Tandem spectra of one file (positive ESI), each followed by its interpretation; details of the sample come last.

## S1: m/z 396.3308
mz=379.305 int=54 <C20H43O6+ loss of NH3>; mz=355.179 int=3; mz=273.242 int=4; mz=239.149 int=41 <C10H23O6+>; mz=229.215 int=7; mz=195.123 int=2; mz=177.112 int=10 <C8H17O4+>; mz=151.096 int=3
mz=133.086 int=44 <C6H13O3+>; mz=130.086 int=4; mz=98.984 int=3; mz=95.085 int=4; mz=89.060 int=100 <C4H9O2+>; mz=85.101 int=22 <C6H13+>; mz=85.028 int=9 <C4H5O2+>; mz=83.085 int=4
mz=81.070 int=5 <C6H9+>; mz=73.065 int=3; mz=71.085 int=26 <C5H11+>; mz=69.070 int=4 <C5H9+>; mz=57.070 int=32 <C4H9+>; mz=55.055 int=3
ID: [M+NH4]+ of C20H42O6; a weak lead is 2-[2-[2-[2-(2-decoxyethoxy)ethoxy]ethoxy]ethoxy]ethanol, CCCCCCCCCCOCCOCCOCCOCCOCCO or something close to it. Likely class: Organooxygen compounds. Retention 3.0 min.
Candidates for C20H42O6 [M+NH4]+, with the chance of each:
- 2-[2-[2-[2-(2-decoxyethoxy)ethoxy]ethoxy]ethoxy]ethanol, CCCCCCCCCCOCCOCCOCCOCCOCCO (0.52)
- CCCCC(C)CCCCOCCOCCOCCOCCOCCO (0.06)
- CCCCCCC(C)CCOCCOCCOCCOCCOCCO (0.05)
- CC(C)CCCCCCCOCCOCCOCCOCCOCCO (0.04)
- CCCCCC(C)CCCOCCOCCOCCOCCOCCO (0.04)
- other (0.29)

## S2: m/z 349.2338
mz=349.234 int=100 <C19H34NaO4+ precursor>; mz=209.114 int=1; mz=195.122 int=12; mz=177.112 int=3; mz=151.096 int=2 <C6H15O4+>; mz=133.086 int=12; mz=130.086 int=1; mz=109.101 int=1
mz=107.085 int=1; mz=107.070 int=1 <C4H11O3+>; mz=97.101 int=1; mz=95.085 int=1; mz=93.070 int=1; mz=89.059 int=33; mz=85.101 int=6 <C6H13+>; mz=81.070 int=1 <C6H9+>
mz=79.054 int=1; mz=71.085 int=8 <C5H11+>; mz=69.070 int=2 <C5H9+>; mz=67.054 int=1; mz=57.070 int=15 <C4H9+>; mz=55.054 int=1 <C4H7+>
ID: C19H34NaO4+; most likely C19H34O4 as [M+Na]+. No structure assigned. Retention 3.1 min.

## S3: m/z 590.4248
mz=590.430 int=6 <C31H60NO9+ precursor>; mz=573.398 int=19 <C31H57O9+ loss of NH3>; mz=466.233 int=6; mz=447.257 int=13 <C22H39O9+>; mz=335.258 int=10; mz=291.231 int=33 <C19H31O2+>; mz=247.205 int=19 <C17H27O+>; mz=209.117 int=6 <C12H17O3+>
mz=177.112 int=16; mz=165.091 int=16 <C10H13O2+>; mz=147.080 int=10 <C10H11O+>; mz=135.080 int=6 <C9H11O+>; mz=133.086 int=63; mz=121.065 int=32 <C8H9O+>; mz=105.070 int=6 <C8H9+>; mz=93.070 int=10 <C7H9+>
mz=91.054 int=12 <C7H7+>; mz=89.060 int=100; mz=87.044 int=14 <C4H7O2+>; mz=85.101 int=18 <C6H13+>; mz=71.085 int=39 <C5H11+>; mz=57.070 int=25 <C4H9+>
ID: [M+NH4]+ of C31H56O9; a weak lead is CCCCCCCCCc1ccc(OCCOCCOCCOCCOCCOCCOCCOCCO)cc1 or something close to it. Retention 3.1 min.
Candidates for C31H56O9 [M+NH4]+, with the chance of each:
- CCCCCCCCCc1ccc(OCCOCCOCCOCCOCCOCCOCCOCCO)cc1 (0.30)
- CCCCCCC(C)(C)c1ccc(OCCOCCOCCOCCOCCOCCOCCOCCO)cc1 (0.20)
- other (0.50)

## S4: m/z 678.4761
mz=661.449 int=5 <C35H65O11+ loss of NH3>; mz=335.258 int=8 <C21H35O3+>; mz=291.231 int=30 <C19H31O2+>; mz=247.205 int=16 <C17H27O+>; mz=221.138 int=6 <C10H21O5+>; mz=184.073 int=5; mz=177.112 int=20 <C8H17O4+>; mz=165.091 int=9 <C10H13O2+>
mz=149.095 int=6 <C10H13O+>; mz=147.080 int=12 <C10H11O+>; mz=135.080 int=9 <C9H11O+>; mz=133.086 int=59 <C6H13O3+>; mz=131.070 int=8 <C6H11O3+>; mz=121.065 int=25 <C8H9O+>; mz=119.085 int=5 <C9H11+>; mz=93.070 int=8 <C7H9+>
mz=91.054 int=15 <C7H7+>; mz=89.060 int=100 <C4H9O2+>; mz=87.044 int=23 <C4H7O2+>; mz=85.101 int=17 <C6H13+>; mz=71.086 int=34 <C5H11+>; mz=57.070 int=23 <C4H9+>
ID: [M+NH4]+ of C35H64O11; a weak lead is CCCCCCCCCc1ccc(OCCOCCOCCOCCOCCOCCOCCOCCOCCOCCO)cc1 or something close to it. Retention 3.1 min.
Candidates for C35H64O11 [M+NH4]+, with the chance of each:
- CCCCCCCCCc1ccc(OCCOCCOCCOCCOCCOCCOCCOCCOCCOCCO)cc1 (0.17)
- CCCCCCC(C)(C)c1ccc(OCCOCCOCCOCCOCCOCCOCCOCCOCCOCCO)cc1 (0.14)
- CC(C)CC(C)CC(C)c1ccc(OCCOCCOCCOCCOCCOCCOCCOCCOCCOCCO)cc1 (0.06)
- other (0.63)

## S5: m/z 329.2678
mz=311.258 int=62 <C19H35O3+ loss of H2O>; mz=237.221 int=91 <C16H29O+ loss of C3H8O3>; mz=219.210 int=81 <C16H27+>; mz=149.132 int=26 <C11H17+>; mz=137.132 int=19 <C10H17+>; mz=135.117 int=65 <C10H15+>; mz=123.117 int=20 <C9H15+>; mz=121.101 int=86 <C9H13+>
mz=109.101 int=33 <C8H13+>; mz=107.085 int=39 <C8H11+>; mz=97.101 int=43 <C7H13+>; mz=97.065 int=23 <C6H9O+>; mz=95.085 int=70 <C7H11+>; mz=93.070 int=55 <C7H9+>; mz=83.085 int=62 <C6H11+>; mz=81.070 int=100 <C6H9+>
mz=79.054 int=38 <C6H7+>; mz=71.085 int=18 <C5H11+>; mz=69.070 int=78 <C5H9+>; mz=67.054 int=73 <C5H7+>; mz=57.070 int=36 <C4H9+>; mz=55.054 int=61 <C4H7+>
ID: Tentatively the lipid MG 16:1 (C19H36O4, [M+H]+). Retention 3.1 min.

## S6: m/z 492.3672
mz=338.275 int=5; mz=321.242 int=16 <C20H33O3+>; mz=303.231 int=100 <C20H31O2+>; mz=207.211 int=4 <C15H27+>; mz=191.107 int=4 <C12H15O2+>; mz=184.073 int=10 <C9H12O4+•>; mz=155.010 int=4; mz=145.101 int=5 <C11H13+>
mz=131.085 int=4 <C10H11+>; mz=126.022 int=4; mz=123.117 int=6 <C9H15+>; mz=109.101 int=10 <C8H13+>; mz=107.085 int=4; mz=104.107 int=8 <C5H14NO+>; mz=98.984 int=5; mz=95.085 int=80 <C7H11+>
mz=93.070 int=5 <C7H9+>; mz=86.096 int=6 <C5H12N+>; mz=81.070 int=12 <C6H9+>; mz=69.070 int=6 <C5H9+>; mz=67.054 int=8 <C5H7+>; mz=55.055 int=4 <C4H7+>
ID: Ion formula probably C29H50NO5+. Retention 3.2 min.

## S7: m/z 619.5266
mz=619.530 int=53 <C39H71O5+ precursor>; mz=601.515 int=27; mz=337.273 int=11 <C21H37O3+>; mz=135.116 int=9 <C10H15+>; mz=121.101 int=24 <C9H13+>; mz=119.085 int=9 <C9H11+>; mz=109.101 int=29 <C8H13+>; mz=107.085 int=24 <C8H11+>
mz=105.070 int=13 <C8H9+>; mz=97.101 int=21 <C7H13+>; mz=95.085 int=86 <C7H11+>; mz=93.070 int=44 <C7H9+>; mz=91.054 int=21 <C7H7+>; mz=83.085 int=39 <C6H11+>; mz=81.070 int=100 <C6H9+>; mz=79.054 int=24 <C6H7+>
mz=69.070 int=60 <C5H9+>; mz=67.054 int=86 <C5H7+>; mz=59.049 int=12 <C3H7O+>; mz=57.070 int=25 <C4H9+>; mz=57.034 int=12 <C3H5O+>; mz=55.055 int=44 <C4H7+>
ID: C39H71O5+; most likely C39H70O5 as [M+H]+. No structure assigned. Retention 4.5 min.

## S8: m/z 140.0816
mz=140.082 int=71 <C6H10N3O+ precursor>; mz=123.092 int=10; mz=122.071 int=48 <C6H8N3+ loss of H2O>; mz=116.972 int=8; mz=112.087 int=8 <C5H10N3+ loss of CO>; mz=99.091 int=9; mz=99.055 int=21 <C4H7N2O+ loss of C2H3N>; mz=98.096 int=7
mz=98.071 int=100 <C4H8N3+ loss of C2H2O>; mz=97.076 int=12 <C5H9N2+ loss of HNCO>; mz=95.060 int=10 <C5H7N2+ loss of CH3NO>; mz=82.065 int=10 <C5H8N+ loss of CH2N2O>; mz=81.045 int=7 <C4H5N2+ loss of C2H5NO>; mz=74.096 int=36; mz=71.060 int=8 <C3H7N2+ loss of C3H3NO>; mz=70.065 int=9 <C4H8N+ loss of C2H2N2O>
mz=68.050 int=6 <C4H6N+ loss of C2H4N2O>; mz=59.061 int=7 <C2H7N2+ loss of C4H3NO>; mz=58.065 int=7 <C3H8N+ loss of C3H2N2O>; mz=58.029 int=18 <C2H4NO+ loss of C4H6N2>; mz=57.045 int=10 <C2H5N2+ loss of C4H5NO>; mz=56.050 int=17 <C3H6N+ loss of C3H4N2O>
ID: C6H10N3O+; most likely C6H9N3O as [M+H]+. No structure assigned. Retention 4.6 min.

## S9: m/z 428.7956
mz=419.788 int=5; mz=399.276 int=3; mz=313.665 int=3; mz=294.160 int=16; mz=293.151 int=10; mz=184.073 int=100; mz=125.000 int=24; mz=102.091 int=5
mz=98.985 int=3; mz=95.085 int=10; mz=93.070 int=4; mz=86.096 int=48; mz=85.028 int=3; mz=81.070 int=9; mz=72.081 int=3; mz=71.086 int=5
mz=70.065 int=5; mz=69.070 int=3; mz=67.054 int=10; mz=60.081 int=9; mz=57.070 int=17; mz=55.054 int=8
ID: Fragments with one fitting formula: 102.091 C5H12NO+, 95.085 C7H11+, 86.096 C5H12N+, 81.070 C6H9+, 71.086 C5H11+, 67.054 C5H7+, 60.081 C3H10N+, 57.070 C4H9+, 55.054 C4H7+. Retention 5.7 min.

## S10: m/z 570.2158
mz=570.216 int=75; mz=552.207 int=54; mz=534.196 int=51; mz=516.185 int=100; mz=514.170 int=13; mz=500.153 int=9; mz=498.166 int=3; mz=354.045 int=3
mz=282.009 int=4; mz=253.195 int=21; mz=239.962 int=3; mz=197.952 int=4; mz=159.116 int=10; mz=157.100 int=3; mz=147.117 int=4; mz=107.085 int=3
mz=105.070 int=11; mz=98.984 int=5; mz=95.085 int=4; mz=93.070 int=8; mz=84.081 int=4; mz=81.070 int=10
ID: Neutral losses: H2O to 552.207, 2 H2O to 534.196, 3 H2O to 516.185. Ranked ion formulas (unconfirmed): C26H36NO13+ 0.79. Assuming C26H36NO13+: main product ions: 552.207 C26H34NO12+, 534.196 C26H32NO11+, 516.185 C26H30NO10+, 500.153 C25H26NO10+, 282.009 C7H8NO11+, 253.195 C19H25+, 159.116 C12H15+, 105.070 C8H9+, 95.085 C7H11+, 93.070 C7H9+, 81.070 C6H9+. Retention 5.8 min.

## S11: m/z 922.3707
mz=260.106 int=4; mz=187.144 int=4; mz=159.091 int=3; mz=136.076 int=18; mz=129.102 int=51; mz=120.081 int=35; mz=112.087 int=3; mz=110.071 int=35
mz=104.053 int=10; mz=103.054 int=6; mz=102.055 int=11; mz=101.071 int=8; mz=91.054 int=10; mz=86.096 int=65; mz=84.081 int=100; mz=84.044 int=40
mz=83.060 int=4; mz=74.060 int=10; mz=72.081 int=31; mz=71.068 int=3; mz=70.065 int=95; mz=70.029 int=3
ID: Fragments with one fitting formula: 136.076 C8H10NO+, 129.102 C6H13N2O+, 120.081 C8H10N+, 110.071 C5H8N3+, 103.054 C8H7+, 102.055 C4H8NO2+, 101.071 C4H9N2O+, 91.054 C7H7+, 86.096 C5H12N+, 84.081 C5H10N+, 84.044 C4H6NO+, 74.060 C3H8NO+, 72.081 C4H10N+, 70.065 C4H8N+. Retention 5.9 min.

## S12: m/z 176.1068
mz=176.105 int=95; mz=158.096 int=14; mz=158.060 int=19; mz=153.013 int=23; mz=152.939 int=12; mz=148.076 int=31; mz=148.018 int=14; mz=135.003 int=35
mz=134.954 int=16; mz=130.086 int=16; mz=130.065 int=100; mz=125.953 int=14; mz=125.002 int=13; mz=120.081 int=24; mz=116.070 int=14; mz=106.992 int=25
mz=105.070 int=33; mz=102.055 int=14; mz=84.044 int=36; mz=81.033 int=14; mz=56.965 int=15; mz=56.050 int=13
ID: Neutral losses: H2O to 158.096, C2H4 to 148.076, C2H6O to 130.065. Fragments with one fitting formula: 158.096 C11H12N+, 130.065 C9H8N+, 120.081 C8H10N+, 105.070 C8H9+, 84.044 C4H6NO+, 81.033 C5H5O+, 56.050 C3H6N+. Retention 6.0 min.

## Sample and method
Organism: Mus musculus
Acquired on: Q Exactive
This injection: method: C8 reverse phase, positive ESI, Q Exactive Plus, ddMS2; time: 89 days; health: Chagas disease (infected); stomach position: right; material: stomach tissue
Data set: Mice GIMap Stomach Positive
Repository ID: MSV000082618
